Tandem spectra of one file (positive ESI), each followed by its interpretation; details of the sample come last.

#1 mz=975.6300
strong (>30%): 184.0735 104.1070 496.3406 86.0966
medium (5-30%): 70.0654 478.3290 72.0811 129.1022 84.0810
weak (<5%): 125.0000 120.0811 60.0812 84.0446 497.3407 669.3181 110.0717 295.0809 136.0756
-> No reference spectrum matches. No confident formula. By mass alone: 104.1070 C5H14NO+, 86.0966 C5H12N+, 84.0810 C5H10N+, 72.0811 C4H10N+, 70.0654 C4H8N+. Elutes at 6.3 min.

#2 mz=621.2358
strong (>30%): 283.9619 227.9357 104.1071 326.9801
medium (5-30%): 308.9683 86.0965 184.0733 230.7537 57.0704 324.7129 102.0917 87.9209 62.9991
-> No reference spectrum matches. No confident formula. By mass alone: 104.1071 C5H14NO+, 102.0917 C5H12NO+, 86.0965 C5H12N+, 57.0704 C4H9+. Elutes at 7.0 min.

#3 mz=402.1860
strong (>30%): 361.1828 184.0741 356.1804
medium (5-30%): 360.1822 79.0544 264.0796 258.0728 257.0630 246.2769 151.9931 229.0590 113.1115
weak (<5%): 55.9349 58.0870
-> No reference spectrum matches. No confident formula. Losses from the precursor: CH2O2 to 356.1804. By mass alone: 79.0544 C6H7+. Elutes at 8.1 min.

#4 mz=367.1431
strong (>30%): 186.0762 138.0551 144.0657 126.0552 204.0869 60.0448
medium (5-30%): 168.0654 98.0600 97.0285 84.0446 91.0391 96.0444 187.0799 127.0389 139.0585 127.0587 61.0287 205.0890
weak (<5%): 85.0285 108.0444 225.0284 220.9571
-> Ion C14H24NO10+, likely [M+H-H2O]+ of C14H25NO11; structure open. Class: Organooxygen compounds. What was isolated is the M+1 isotope of that ion. Elutes at 9.0 min.

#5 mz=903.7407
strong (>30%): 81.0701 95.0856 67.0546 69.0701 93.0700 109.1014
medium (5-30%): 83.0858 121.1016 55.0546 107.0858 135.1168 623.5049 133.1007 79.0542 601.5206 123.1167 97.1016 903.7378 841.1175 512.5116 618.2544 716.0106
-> Ion C57H100NaO6+, likely [M+Na]+ of C57H100O6; structure open. Elutes at 11.5 min.
Peak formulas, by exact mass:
903.7378 C57H100NaO6+ precursor
623.5049 C41H67O4+
601.5206 C39H69O4+
135.1168 C10H15+
133.1007 C10H13+
123.1167 C9H15+
121.1016 C9H13+
109.1014 C8H13+
107.0858 C8H11+
97.1016 C7H13+
95.0856 C7H11+
93.0700 C7H9+
83.0858 C6H11+
81.0701 C6H9+
79.0542 C6H7+
69.0701 C5H9+
67.0546 C5H7+
55.0546 C4H7+

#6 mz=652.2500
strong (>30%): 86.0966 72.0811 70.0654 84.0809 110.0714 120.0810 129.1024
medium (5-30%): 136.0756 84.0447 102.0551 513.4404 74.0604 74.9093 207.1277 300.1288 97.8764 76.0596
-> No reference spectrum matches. Ranked ion formulas (unconfirmed): C33H38N3O11+ (84% of fragment height). By mass alone: 129.1024 C6H13N2O+, 120.0810 C8H10N+, 110.0714 C5H8N3+, 102.0551 C4H8NO2+, 86.0966 C5H12N+, 84.0809 C5H10N+, 84.0447 C4H6NO+, 74.0604 C3H8NO+, 72.0811 C4H10N+, 70.0654 C4H8N+. Elutes at 12.0 min.

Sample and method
Source: Mus musculus
MS platform: Q Exactive
Extract: methanol-water (1:1)
Material: colon
Method: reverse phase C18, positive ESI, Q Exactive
Title: ABX 3D Mouse Plates 1-16
Tags: 3DMouse
Repository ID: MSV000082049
